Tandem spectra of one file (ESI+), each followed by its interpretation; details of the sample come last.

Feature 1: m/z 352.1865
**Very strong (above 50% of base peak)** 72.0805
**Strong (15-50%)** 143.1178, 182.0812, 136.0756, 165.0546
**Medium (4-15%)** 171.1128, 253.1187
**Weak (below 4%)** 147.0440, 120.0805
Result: Tentatively Val-Ala-Tyr, CC(NC(=O)C(N)C(C)C)C(=O)NC(Cc1ccc(O)cc1)C(=O)O or a related isomer (C17H25N3O5, [M+H]+). Retention time: 143 s.
Peak assignments: m/z 253.1187 C12H17N2O4+ (C5H9NO lost); m/z 182.0812 C9H12NO3+; m/z 171.1128 C8H15N2O2+; m/z 165.0546 C9H9O3+; m/z 143.1178 C7H15N2O+; m/z 136.0756 C8H10NO+; m/z 72.0805 C4H10N+
Candidates for C17H25N3O5 [M+H]+, with the chance of each: Val-Ala-Tyr, CC(NC(=O)C(N)C(C)C)C(=O)NC(Cc1ccc(O)cc1)C(=O)O (0.54); something else (0.46)

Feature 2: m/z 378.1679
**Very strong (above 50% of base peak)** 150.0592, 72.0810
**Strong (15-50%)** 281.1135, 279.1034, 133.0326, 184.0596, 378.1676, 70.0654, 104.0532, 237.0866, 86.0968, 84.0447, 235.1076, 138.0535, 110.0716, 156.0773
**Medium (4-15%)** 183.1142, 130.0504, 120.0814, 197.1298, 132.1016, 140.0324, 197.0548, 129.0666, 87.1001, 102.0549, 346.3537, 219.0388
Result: Ion C15H28N3O6S+, likely [M+H]+ of C15H27N3O6S; structure open. Retention time: 144 s.
Peak assignments: m/z 378.1676 C15H28N3O6S+ precursor; m/z 281.1135 C13H17N2O5+ (C2H11NOS lost); m/z 279.1034 C13H17N3O2S+•; m/z 235.1076 C12H15N2O3+; m/z 197.0548 C8H9N2O4+; m/z 184.0596 C8H10NO4+; m/z 156.0773 C6H10N3O2+; m/z 133.0326 C5H9O2S+; m/z 132.1016 C6H14NO2+; m/z 130.0504 C5H8NO3+; m/z 129.0666 C5H9N2O2+; m/z 120.0814 C8H10N+; m/z 110.0716 C5H8N3+; m/z 104.0532 C4H10NS+; m/z 102.0549 C4H8NO2+; m/z 86.0968 C5H12N+; m/z 84.0447 C4H6NO+; m/z 72.0810 C4H10N+; m/z 70.0654 C4H8N+
Candidates for C15H27N3O6S [M+H]+, with the chance of each: CSCCC(NC(=O)CCC(NC(=O)C(N)C(C)C)C(=O)O)C(=O)O (in silico) (0.22); something else (0.78)

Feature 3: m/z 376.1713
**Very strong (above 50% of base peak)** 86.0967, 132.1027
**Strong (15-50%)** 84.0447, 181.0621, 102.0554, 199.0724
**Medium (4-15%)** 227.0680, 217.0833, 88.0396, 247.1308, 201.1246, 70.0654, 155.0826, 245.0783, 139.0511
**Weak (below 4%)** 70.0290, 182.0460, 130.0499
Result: Tentatively Glu-Asp-Ile, CCC(C)C(NC(=O)C(CC(=O)O)NC(=O)C(N)CCC(=O)O)C(=O)O or a related isomer (C15H25N3O8, [M+H]+). Likely class: Polypeptides. Retention time: 144 s.
Peak assignments: m/z 227.0680 C12H9N3O2+•; m/z 132.1027 C6H14NO2+; m/z 102.0554 C4H8NO2+; m/z 88.0396 C3H6NO2+; m/z 86.0967 C5H12N+; m/z 84.0447 C4H6NO+; m/z 70.0654 C4H8N+
Candidates for C15H25N3O8 [M+H]+, with the chance of each: Glu-Asp-Ile, CCC(C)C(NC(=O)C(CC(=O)O)NC(=O)C(N)CCC(=O)O)C(=O)O (0.28); Glu-Asp-Leu, CC(C)CC(NC(=O)C(CC(=O)O)NC(=O)C(N)CCC(=O)O)C(=O)O (0.05); something else (0.67)

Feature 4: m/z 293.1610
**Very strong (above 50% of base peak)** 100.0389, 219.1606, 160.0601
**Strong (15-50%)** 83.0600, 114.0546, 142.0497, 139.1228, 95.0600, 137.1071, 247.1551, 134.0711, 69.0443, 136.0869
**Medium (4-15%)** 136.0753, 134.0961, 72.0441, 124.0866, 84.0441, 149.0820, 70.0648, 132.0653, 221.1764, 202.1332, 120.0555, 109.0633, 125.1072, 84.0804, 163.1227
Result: Neutral losses: CH2O2 to 247.1551, C2H2O3 to 219.1606. By mass alone: 163.1227 C10H15N2+, 149.0820 C7H9N4+, 142.0497 C6H8NO3+, 139.1228 C8H15N2+, 137.1071 C8H13N2+, 136.0869 C7H10N3+, 136.0753 C8H10NO+, 134.0961 C9H12N+, 134.0711 C7H8N3+, 132.0653 C5H10NO3+, 125.1072 C7H13N2+, 124.0866 C6H10N3+, 120.0555 C6H6N3+, 114.0546 C5H8NO2+, 100.0389 C4H6NO2+, 95.0600 C5H7N2+, 84.0804 C5H10N+, 84.0441 C4H6NO+, 83.0600 C4H7N2+, 72.0441 C3H6NO+, 70.0648 C4H8N+, 69.0443 C3H5N2+. Retention time: 145 s.

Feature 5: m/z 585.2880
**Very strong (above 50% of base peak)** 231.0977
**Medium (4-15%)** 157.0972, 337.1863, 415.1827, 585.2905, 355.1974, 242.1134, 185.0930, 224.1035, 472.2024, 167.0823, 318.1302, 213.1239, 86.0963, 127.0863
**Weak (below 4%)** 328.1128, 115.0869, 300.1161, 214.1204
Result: By mass alone: 157.0972 C7H13N2O2+, 86.0963 C5H12N+. Retention time: 145 s.

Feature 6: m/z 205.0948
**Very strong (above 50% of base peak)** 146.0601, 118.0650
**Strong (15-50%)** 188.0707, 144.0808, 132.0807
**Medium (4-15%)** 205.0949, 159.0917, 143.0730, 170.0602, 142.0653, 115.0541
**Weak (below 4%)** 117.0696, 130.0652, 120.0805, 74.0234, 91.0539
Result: Ion C9H14N2NaO2+, likely [M+Na]+ of C9H14N2O2; structure open. This ion alone may not settle the call. Retention time: 145 s.
Peak assignments: m/z 205.0949 C9H14N2NaO2+ precursor; m/z 146.0601 C9H8NO+ (H6NNaO lost); m/z 132.0807 C9H10N+ (H4NNaO2 lost); m/z 118.0650 C8H8N+ (CH6NNaO2 lost); m/z 115.0541 C9H7+ (H7N2NaO2 lost)

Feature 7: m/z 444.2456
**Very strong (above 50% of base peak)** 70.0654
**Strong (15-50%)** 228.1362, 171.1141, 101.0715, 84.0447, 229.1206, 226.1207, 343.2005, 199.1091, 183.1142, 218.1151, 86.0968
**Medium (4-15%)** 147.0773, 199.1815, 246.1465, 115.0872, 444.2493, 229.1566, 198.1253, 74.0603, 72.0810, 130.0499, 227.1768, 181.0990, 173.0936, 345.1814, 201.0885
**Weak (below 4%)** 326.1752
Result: Ion formula probably C19H34N5O7+. Retention time: 145 s.
Peak assignments: m/z 444.2493 C19H34N5O7+ precursor; m/z 343.2005 C18H25N5O2+•; m/z 229.1206 C13H15N3O+•; m/z 226.1207 C13H14N4+•; m/z 199.1091 C12H13N3+•; m/z 130.0499 C5H8NO3+; m/z 115.0872 C5H11N2O+; m/z 101.0715 C4H9N2O+; m/z 86.0968 C5H12N+; m/z 84.0447 C4H6NO+; m/z 74.0603 C3H8NO+; m/z 72.0810 C4H10N+; m/z 70.0654 C4H8N+

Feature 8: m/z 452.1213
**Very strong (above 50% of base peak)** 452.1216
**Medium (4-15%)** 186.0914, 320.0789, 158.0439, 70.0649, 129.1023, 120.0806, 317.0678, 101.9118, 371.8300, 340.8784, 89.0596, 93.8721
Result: Ion formula probably C16H23N5NaO7S+. This scan alone may not settle the call. Retention time: 147 s.
Peak assignments: m/z 452.1216 C16H23N5NaO7S+ precursor; m/z 129.1023 C6H13N2O+; m/z 120.0806 C8H10N+; m/z 89.0596 C4H9O2+; m/z 70.0649 C4H8N+

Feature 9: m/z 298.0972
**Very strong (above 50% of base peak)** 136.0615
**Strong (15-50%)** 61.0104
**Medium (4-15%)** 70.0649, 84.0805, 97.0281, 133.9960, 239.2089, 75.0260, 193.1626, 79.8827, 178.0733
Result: [M+H]+ of C11H15N5O3S; best candidate, uncertain: 5'-methylthioadenosine, CSCC1OC(n2cnc3c(N)ncnc32)C(O)C1O. Retention time: 147 s.
Peak assignments: m/z 136.0615 C5H6N5+; m/z 97.0281 C5H5O2+; m/z 84.0805 C5H10N+; m/z 75.0260 C3H7S+; m/z 70.0649 C4H8N+; m/z 61.0104 C2H5S+
Candidates for C11H15N5O3S [M+H]+, with the chance of each: 5'-methylthioadenosine, CSCC1OC(n2cnc3c(N)ncnc32)C(O)C1O (0.61); something else (0.39)

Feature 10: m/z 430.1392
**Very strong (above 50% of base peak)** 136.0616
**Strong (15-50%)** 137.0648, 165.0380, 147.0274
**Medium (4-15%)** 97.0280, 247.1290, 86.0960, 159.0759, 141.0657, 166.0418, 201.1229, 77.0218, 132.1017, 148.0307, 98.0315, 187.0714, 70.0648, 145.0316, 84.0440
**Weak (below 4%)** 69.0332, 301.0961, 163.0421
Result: Ion C16H24N5O7S+, likely [M+H]+ of C16H23N5O7S; structure open. This scan alone may not settle the call. Retention time: 147 s.
Peak assignments: m/z 247.1290 C10H19N2O5+; m/z 201.1229 C9H17N2O3+; m/z 187.0714 C7H11N2O4+; m/z 159.0759 C6H11N2O3+; m/z 145.0316 C6H9O2S+; m/z 141.0657 C6H9N2O2+; m/z 136.0616 C5H6N5+; m/z 132.1017 C6H14NO2+; m/z 97.0280 C5H5O2+; m/z 86.0960 C5H12N+; m/z 84.0440 C4H6NO+; m/z 70.0648 C4H8N+
Candidates for C16H23N5O7S [M+H]+, with the chance of each: CSCC1OC(n2cnc3c(NC4OC(CO)C(O)C4O)ncnc32)C(O)C1O (in silico) (0.16); something else (0.84)

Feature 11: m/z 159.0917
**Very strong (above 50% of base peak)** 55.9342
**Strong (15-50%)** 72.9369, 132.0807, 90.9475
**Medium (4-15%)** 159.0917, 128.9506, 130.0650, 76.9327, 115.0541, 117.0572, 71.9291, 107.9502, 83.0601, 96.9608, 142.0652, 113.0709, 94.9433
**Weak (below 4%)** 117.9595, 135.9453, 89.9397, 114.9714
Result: Ion formula probably C10H11N2+. The call may need more than this one scan. Much of the strong signal is not assigned to this ion. Retention time: 147 s.

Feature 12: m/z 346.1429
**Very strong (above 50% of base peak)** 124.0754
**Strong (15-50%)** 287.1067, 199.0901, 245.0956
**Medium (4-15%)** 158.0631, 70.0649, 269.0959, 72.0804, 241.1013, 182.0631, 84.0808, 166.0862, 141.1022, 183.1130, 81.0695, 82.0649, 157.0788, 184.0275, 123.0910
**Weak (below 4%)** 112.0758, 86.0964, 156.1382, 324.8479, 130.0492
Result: By mass alone: 166.0862 C9H12NO2+, 141.1022 C7H13N2O+, 124.0754 C7H10NO+, 84.0808 C5H10N+, 72.0804 C4H10N+, 70.0649 C4H8N+. Retention time: 149 s.

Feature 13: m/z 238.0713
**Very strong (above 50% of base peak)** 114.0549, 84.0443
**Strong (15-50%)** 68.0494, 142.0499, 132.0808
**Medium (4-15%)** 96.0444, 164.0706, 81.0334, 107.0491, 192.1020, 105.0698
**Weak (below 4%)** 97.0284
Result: [M+H]+ of C11H11NO5; best candidate, uncertain: O=C(CN1C(=O)CCC1C(=O)O)c1ccco1. Retention time: 149 s.
Peak assignments: m/z 164.0706 C9H10NO2+ (C2H2O3 lost); m/z 142.0499 C6H8NO3+ (C5H4O2 lost); m/z 132.0808 C9H10N+; m/z 114.0549 C5H8NO2+; m/z 107.0491 C7H7O+; m/z 105.0698 C8H9+; m/z 96.0444 C5H6NO+; m/z 84.0443 C4H6NO+; m/z 81.0334 C5H5O+; m/z 68.0494 C4H6N+
Candidates for C11H11NO5 [M+H]+, with the chance of each: O=C(CN1C(=O)CCC1C(=O)O)c1ccco1 (0.53); something else (0.47)

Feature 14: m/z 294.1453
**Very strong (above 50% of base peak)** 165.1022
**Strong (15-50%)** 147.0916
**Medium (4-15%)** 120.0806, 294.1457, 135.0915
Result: Ion formula probably C14H20N3O4+. Retention time: 150 s.
Peak assignments: m/z 294.1457 C14H20N3O4+ precursor; m/z 165.1022 C9H13N2O+; m/z 147.0916 C9H11N2+; m/z 135.0915 C8H11N2+; m/z 120.0806 C8H10N+

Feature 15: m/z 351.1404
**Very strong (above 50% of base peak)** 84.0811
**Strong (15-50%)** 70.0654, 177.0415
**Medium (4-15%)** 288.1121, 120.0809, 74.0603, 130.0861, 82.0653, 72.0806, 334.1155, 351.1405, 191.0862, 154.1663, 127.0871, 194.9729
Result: Ion C14H27N2O4S2+, likely [M+H]+ of C14H26N2O4S2; structure open. Retention time: 150 s.
Peak assignments: m/z 351.1405 C14H27N2O4S2+ precursor; m/z 177.0415 C9H7NO3+•; m/z 130.0861 C6H12NO2+; m/z 127.0871 C6H11N2O+; m/z 120.0809 C8H10N+; m/z 84.0811 C5H10N+; m/z 82.0653 C5H8N+; m/z 74.0603 C3H8NO+; m/z 72.0806 C4H10N+; m/z 70.0654 C4H8N+

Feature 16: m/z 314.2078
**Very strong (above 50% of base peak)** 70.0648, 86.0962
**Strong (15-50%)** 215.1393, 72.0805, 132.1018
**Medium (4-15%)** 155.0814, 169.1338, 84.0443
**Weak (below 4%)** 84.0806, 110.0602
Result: Ion C15H28N3O4+, likely [M+H]+ of C15H27N3O4; structure open. Retention time: 150 s.
Peak assignments: m/z 215.1393 C10H19N2O3+ (C5H9NO lost); m/z 169.1338 C9H17N2O+; m/z 155.0814 C7H11N2O2+; m/z 132.1018 C6H14NO2+; m/z 86.0962 C5H12N+; m/z 84.0443 C4H6NO+; m/z 72.0805 C4H10N+; m/z 70.0648 C4H8N+

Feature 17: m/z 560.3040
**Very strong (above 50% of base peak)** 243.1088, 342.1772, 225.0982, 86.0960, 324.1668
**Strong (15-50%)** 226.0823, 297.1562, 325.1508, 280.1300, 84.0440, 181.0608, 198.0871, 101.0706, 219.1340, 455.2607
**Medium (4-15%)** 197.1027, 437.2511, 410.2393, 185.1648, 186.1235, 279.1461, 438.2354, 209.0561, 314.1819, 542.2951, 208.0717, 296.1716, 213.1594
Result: Ion formula probably C23H42N7O9+. Retention time: 151 s.
Peak assignments: m/z 455.2607 C20H35N6O6+; m/z 437.2511 C20H33N6O5+; m/z 342.1772 C14H24N5O5+; m/z 325.1508 C14H21N4O5+; m/z 324.1668 C14H22N5O4+; m/z 314.1819 C13H24N5O4+; m/z 297.1562 C13H21N4O4+; m/z 296.1716 C13H22N5O3+; m/z 280.1300 C14H14N7+; m/z 243.1088 C9H15N4O4+; m/z 225.0982 C9H13N4O3+; m/z 213.1594 C11H21N2O2+; m/z 208.0717 C9H10N3O3+; m/z 198.0871 C8H12N3O3+; m/z 197.1027 C8H13N4O2+; m/z 186.1235 C8H16N3O2+; m/z 185.1648 C10H21N2O+; m/z 181.0608 C8H9N2O3+; m/z 101.0706 C4H9N2O+; m/z 86.0960 C5H12N+; m/z 84.0440 C4H6NO+

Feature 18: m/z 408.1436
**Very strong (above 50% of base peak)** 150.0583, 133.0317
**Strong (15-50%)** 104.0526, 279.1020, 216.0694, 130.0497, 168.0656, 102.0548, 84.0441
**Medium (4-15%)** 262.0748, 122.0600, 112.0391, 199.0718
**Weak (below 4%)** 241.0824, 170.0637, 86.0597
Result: [M+H]+ of C15H25N3O8S; best candidate, uncertain: gamma-Glutamyl-gamma-glutamyl-methionine, CSCCC(NC(=O)CCC(NC(=O)CCC(N)C(=O)O)C(=O)O)C(=O)O. Likely class: Carboxylic acids and derivatives. Retention time: 153 s.
Peak assignments: m/z 262.0748 C10H16NO5S+; m/z 216.0694 C9H14NO3S+; m/z 199.0718 C8H11N2O4+; m/z 168.0656 C8H10NO3+; m/z 150.0583 C5H12NO2S+; m/z 133.0317 C5H9O2S+; m/z 130.0497 C5H8NO3+; m/z 122.0600 C7H8NO+; m/z 112.0391 C5H6NO2+; m/z 104.0526 C4H10NS+; m/z 102.0548 C4H8NO2+; m/z 84.0441 C4H6NO+
Candidates for C15H25N3O8S [M+H]+, with the chance of each: gamma-Glutamyl-gamma-glutamyl-methionine, CSCCC(NC(=O)CCC(NC(=O)CCC(N)C(=O)O)C(=O)O)C(=O)O (0.53); something else (0.47)

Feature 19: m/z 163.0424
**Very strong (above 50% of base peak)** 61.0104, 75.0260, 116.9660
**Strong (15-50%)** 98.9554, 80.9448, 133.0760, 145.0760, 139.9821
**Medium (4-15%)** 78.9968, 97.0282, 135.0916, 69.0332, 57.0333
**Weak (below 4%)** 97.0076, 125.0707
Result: Ion formula probably C6H11O3S+. Much of the strong signal is not assigned to this ion. Retention time: 154 s.

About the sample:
Organism: Amycolatopsis japonicum
Acquired on: Orbitrap ID-X
Preparation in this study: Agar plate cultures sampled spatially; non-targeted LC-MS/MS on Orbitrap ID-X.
Setting: agar plate
Data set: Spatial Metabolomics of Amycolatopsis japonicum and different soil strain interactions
